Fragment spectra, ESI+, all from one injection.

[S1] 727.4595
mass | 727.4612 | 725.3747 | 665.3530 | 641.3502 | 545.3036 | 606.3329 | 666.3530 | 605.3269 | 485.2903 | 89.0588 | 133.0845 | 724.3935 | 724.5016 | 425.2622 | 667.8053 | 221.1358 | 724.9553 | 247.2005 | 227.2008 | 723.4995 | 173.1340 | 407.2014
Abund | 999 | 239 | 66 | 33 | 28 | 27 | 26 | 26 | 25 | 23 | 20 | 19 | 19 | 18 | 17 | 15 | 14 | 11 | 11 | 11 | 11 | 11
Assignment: Ion formula C37H68NaO12+; adduct and structure open. This ion alone may not settle the call. RT 6.4 min.

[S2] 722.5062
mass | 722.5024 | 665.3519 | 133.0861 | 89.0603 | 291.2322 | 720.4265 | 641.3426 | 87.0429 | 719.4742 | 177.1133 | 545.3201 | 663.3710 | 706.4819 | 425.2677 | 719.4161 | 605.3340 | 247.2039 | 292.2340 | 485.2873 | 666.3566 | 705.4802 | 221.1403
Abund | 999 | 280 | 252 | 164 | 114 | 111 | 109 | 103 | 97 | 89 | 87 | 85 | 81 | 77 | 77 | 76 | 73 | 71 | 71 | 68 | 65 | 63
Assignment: Tentative composition C37H72NO12+. RT 6.4 min.

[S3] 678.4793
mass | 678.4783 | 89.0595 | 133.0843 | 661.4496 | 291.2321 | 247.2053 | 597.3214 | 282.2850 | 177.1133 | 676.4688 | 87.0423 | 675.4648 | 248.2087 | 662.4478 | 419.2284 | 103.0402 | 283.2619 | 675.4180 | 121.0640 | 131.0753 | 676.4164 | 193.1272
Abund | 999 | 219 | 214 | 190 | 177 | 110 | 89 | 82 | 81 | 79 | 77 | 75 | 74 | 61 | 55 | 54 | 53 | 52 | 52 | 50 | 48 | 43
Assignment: Tentative composition C35H68NO11+. This scan alone may not settle the call. RT 6.4 min.

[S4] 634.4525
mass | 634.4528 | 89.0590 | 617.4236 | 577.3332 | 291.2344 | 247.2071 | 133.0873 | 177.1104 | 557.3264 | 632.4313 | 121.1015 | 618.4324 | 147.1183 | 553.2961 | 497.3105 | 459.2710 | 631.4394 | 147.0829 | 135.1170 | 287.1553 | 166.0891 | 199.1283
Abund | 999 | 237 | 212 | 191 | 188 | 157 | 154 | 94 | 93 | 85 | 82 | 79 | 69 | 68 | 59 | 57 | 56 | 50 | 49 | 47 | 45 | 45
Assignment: Ion formula C33H64NO10+; adduct and structure open. RT 6.4 min.

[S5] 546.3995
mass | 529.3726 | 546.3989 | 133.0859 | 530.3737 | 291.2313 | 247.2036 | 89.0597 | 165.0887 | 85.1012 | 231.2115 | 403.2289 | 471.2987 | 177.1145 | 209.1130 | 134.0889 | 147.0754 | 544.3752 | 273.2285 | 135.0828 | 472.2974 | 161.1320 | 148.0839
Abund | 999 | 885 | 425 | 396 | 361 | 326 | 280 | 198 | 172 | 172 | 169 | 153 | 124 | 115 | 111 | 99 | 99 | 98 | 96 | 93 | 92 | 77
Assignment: [M+NH4]+ of C29H52O8; a weak lead is CCCCCCCCCc1ccc(OCCOCCOCCOCCOCCOCCOCCO)cc1 or something close to it. RT 6.4 min.
Peak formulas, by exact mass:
- 546.3989 precursor
- 529.3726 C29H53O8+ loss of NH3
- 291.2313 C19H31O2+
- 247.2036 C17H27O+
- 231.2115 C17H27+
- 161.1320 C12H17+
- 85.1012 C6H13+
Structure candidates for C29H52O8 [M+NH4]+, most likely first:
- CCCCCCC(C)(C)c1ccc(OCCOCCOCCOCCOCCOCCOCCO)cc1: 0.21
- CCCCCCCCCc1ccc(OCCOCCOCCOCCOCCOCCOCCO)cc1: 0.12
- something else: 0.67

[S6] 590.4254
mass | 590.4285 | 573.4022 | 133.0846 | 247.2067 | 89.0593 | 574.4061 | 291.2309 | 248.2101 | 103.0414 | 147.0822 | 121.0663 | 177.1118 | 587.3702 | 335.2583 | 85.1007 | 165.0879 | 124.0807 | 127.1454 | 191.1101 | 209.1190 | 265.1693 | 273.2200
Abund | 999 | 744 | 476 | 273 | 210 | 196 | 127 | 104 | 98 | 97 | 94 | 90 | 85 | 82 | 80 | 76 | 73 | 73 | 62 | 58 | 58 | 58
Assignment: Likely formula C31H56O9 ([M+NH4]+, ion C31H60NO9+). RT 6.4 min.
Peak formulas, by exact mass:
- 590.4285 precursor
- 573.4022 C31H57O9+ loss of NH3
- 291.2309 C19H31O2+
- 273.2200 C19H29O+
- 247.2067 C17H27O+
- 85.1007 C6H13+
Structure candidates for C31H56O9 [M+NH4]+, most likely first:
- CCCCCCC(C)(C)c1ccc(OCCOCCOCCOCCOCCOCCOCCOCCO)cc1: 0.19
- CCCCCCCCCc1ccc(OCCOCCOCCOCCOCCOCCOCCOCCO)cc1: 0.18
- something else: 0.63

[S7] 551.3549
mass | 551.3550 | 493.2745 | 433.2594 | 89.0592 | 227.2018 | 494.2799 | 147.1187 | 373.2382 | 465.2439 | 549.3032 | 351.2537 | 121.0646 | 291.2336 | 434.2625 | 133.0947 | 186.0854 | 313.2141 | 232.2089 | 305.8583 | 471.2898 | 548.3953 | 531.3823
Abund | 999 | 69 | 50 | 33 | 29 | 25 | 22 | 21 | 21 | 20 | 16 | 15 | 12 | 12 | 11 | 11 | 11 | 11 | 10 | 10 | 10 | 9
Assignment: Tentative composition C31H51O8+. This scan alone may not settle the call. RT 6.4 min.

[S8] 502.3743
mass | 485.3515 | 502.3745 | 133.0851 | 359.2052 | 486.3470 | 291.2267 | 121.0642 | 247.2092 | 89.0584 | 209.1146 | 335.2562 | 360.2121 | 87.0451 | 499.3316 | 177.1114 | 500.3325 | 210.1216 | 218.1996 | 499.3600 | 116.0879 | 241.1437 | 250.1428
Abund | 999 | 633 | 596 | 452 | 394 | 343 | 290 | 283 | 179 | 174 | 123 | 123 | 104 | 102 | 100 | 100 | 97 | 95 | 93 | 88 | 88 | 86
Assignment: Tentative composition C27H52NO7+. This scan alone may not settle the call. RT 6.4 min.

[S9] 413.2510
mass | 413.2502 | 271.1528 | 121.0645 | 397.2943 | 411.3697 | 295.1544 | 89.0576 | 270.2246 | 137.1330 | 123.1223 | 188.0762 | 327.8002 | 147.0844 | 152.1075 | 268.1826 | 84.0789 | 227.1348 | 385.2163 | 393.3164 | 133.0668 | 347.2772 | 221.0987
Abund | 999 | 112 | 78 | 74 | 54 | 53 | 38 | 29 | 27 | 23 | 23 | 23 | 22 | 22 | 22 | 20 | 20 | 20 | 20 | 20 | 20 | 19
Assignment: Fragments with one fitting formula: 152.1075 C9H14NO+, 137.1330 C10H17+. No formula scored well. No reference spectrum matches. RT 6.5 min.

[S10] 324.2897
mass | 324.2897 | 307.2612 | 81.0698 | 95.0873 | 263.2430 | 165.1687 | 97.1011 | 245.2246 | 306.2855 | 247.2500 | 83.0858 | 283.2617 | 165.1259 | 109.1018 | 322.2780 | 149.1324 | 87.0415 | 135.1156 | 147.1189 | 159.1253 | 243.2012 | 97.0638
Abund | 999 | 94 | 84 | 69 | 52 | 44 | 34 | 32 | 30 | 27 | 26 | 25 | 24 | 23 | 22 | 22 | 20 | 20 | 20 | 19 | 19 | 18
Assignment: Likely formula C20H37NO2 ([M+H]+, ion C20H38NO2+). RT 6.5 min.

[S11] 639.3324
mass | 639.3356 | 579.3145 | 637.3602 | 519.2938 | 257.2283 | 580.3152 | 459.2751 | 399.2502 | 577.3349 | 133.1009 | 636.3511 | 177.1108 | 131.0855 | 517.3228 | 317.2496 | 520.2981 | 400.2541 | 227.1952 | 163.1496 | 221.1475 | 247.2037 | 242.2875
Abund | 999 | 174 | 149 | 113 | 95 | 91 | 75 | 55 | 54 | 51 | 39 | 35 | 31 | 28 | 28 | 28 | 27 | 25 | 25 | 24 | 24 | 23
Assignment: Tentative composition C31H52NaO12+. This scan alone may not settle the call. RT 6.5 min.

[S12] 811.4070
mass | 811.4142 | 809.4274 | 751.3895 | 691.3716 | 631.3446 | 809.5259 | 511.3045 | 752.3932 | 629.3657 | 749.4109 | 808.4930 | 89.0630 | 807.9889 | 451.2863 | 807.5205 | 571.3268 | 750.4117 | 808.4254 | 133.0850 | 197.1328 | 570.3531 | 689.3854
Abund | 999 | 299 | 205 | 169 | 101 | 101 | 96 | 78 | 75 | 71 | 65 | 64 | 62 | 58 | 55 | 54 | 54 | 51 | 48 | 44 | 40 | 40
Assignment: Tentative composition C41H63O16+. This scan alone may not settle the call. RT 6.5 min.
Peak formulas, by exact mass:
- 811.4142 precursor
- 751.3895 C39H59O14+ loss of C2H4O2
- 749.4109 C40H61O13+ loss of CH2O3
- 691.3716 C37H55O12+
- 689.3854 C38H57O11+
- 631.3446 C35H51O10+
- 629.3657 C36H53O9+
- 571.3268 C33H47O8+
- 570.3531 C34H50O7+•
- 511.3045 C31H43O6+
- 451.2863 C22H43O9+
- 197.1328 C15H17+
- 133.0850 C6H13O3+
Structure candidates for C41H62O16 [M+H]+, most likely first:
- CCOCC1C2(C)CCC3C(C)(C(OC(C)=O)C(OC(C)=O)C4(C)C3(O)CC(C)C3OC34C(=O)OC)C2C(OC(C)=O)C(OC(C)=O)C1(COC)C(C)OC(C)=O: 0.08
- CCOCC1(C(C)OC(C)=O)C(OC(C)=O)C(OC(C)=O)C2C(C)(CCC3C2(C)C(OC(C)=O)C(OC(C)=O)C2(C)C3(O)CC(C)C3OC32C(=O)OC)C1COC: 0.07
- something else: 0.85

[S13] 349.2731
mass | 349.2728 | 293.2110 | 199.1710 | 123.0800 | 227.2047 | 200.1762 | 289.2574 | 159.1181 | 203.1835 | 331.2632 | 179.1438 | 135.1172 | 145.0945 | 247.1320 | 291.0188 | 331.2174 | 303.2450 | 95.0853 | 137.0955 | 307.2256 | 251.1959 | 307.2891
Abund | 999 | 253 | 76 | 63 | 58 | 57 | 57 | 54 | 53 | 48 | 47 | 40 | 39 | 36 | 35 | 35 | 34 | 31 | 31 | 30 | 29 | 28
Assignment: Tentative composition C22H37O3+. RT 6.5 min.
Peak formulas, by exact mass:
- 349.2728 precursor
- 331.2632 C22H35O2+ loss of H2O
- 307.2256 C19H31O3+ loss of C3H6
- 293.2110 C18H29O3+ loss of C4H8
- 179.1438 C12H19O+
- 137.0955 C9H13O+
- 135.1172 C10H15+
- 123.0800 C8H11O+
- 95.0853 C7H11+

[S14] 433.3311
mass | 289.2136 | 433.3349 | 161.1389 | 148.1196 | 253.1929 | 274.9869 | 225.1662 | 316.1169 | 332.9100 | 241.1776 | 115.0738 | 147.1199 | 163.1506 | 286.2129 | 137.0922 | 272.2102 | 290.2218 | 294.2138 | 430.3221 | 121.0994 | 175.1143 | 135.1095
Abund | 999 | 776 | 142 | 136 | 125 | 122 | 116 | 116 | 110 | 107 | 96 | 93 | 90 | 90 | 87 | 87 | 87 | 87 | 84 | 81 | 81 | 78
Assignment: Fragments with one fitting formula: 161.1389 C6H17N4O+. No formula scored well. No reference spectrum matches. RT 6.5 min.

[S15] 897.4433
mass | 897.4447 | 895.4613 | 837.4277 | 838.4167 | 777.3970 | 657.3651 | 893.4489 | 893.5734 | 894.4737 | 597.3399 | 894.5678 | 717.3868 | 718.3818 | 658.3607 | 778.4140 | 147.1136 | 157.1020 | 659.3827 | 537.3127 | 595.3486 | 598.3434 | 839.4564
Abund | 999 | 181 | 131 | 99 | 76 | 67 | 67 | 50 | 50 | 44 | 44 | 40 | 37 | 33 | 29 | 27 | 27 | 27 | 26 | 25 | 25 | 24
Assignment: Tentative composition C43H70NaO18+. This scan alone may not settle the call. RT 6.5 min.

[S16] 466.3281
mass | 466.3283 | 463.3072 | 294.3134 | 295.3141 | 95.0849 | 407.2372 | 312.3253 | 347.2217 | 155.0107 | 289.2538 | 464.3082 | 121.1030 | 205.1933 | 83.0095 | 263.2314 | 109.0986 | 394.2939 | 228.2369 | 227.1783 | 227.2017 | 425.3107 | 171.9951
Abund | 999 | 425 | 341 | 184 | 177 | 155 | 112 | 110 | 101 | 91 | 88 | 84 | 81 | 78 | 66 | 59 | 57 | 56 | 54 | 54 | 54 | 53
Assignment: Tentative composition C23H49NO6P+. RT 6.5 min.

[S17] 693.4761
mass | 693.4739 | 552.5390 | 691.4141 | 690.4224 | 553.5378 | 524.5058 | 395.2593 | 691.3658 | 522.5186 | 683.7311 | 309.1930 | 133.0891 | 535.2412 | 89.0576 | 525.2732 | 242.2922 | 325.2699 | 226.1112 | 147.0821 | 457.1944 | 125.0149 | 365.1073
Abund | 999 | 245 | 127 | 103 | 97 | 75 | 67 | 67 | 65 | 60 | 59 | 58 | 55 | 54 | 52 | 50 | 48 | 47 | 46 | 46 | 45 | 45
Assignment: Tentative composition C36H69O12+. This scan alone may not settle the call. RT 6.5 min.

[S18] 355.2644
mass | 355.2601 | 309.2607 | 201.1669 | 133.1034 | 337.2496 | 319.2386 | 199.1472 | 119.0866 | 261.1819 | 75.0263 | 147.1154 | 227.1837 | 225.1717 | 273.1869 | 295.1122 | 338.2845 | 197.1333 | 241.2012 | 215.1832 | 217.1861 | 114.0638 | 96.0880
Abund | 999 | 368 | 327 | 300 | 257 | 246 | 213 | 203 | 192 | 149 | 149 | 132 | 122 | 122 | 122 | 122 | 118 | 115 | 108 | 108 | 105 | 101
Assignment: Tentative composition C24H35O2+. This scan alone may not settle the call. RT 6.6 min.

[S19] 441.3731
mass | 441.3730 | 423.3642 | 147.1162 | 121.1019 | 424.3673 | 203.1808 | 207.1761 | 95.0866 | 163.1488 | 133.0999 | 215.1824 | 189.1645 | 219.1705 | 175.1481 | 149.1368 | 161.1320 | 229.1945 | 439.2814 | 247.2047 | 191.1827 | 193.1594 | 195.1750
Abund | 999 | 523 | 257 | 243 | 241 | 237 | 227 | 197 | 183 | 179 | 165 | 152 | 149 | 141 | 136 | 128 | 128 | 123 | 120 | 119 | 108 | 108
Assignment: Ion formula C30H49O2+; adduct and structure open. RT 6.6 min.

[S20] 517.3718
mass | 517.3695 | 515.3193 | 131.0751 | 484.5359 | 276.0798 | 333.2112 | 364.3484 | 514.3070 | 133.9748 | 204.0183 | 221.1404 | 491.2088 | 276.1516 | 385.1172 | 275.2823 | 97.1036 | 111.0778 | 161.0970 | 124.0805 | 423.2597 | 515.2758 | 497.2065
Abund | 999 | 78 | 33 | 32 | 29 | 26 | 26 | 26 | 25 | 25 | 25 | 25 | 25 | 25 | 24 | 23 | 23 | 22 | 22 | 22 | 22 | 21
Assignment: Tentative composition C28H53O8+. This scan alone may not settle the call. RT 6.6 min.

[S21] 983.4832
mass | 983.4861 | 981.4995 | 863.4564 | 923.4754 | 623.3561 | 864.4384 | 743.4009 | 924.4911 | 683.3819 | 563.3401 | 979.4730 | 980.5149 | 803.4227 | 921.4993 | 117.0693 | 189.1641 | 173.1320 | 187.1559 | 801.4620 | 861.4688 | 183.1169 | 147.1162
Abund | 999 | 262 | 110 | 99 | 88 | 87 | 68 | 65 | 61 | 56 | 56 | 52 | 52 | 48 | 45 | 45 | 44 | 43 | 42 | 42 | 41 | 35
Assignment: Tentative composition C47H76NaO20+. This scan alone may not settle the call. RT 6.6 min.
Peak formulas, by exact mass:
- 983.4861 precursor
- 864.4384 C41H68O19+•
- 189.1641 C14H21+
- 183.1169 C14H15+
- 173.1320 C13H17+
- 147.1162 C11H15+
- 117.0693 C9H9+

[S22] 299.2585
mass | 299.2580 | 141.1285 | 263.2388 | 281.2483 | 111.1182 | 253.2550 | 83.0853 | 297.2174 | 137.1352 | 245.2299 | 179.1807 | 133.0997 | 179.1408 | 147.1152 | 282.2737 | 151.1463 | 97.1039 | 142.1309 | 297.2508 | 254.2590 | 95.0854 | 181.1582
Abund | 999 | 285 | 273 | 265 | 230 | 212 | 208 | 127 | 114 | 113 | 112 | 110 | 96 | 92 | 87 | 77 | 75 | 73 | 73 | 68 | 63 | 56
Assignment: Tentative composition C18H35O3+. This scan alone may not settle the call. RT 6.6 min.

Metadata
Sample origin: Homo sapiens
Mass spectrometer: maXis
Study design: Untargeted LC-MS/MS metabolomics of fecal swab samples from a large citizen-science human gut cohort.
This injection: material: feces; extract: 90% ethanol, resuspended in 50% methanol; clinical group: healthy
Study: AmericanGut3K dataset
Keywords: Fecal
Repository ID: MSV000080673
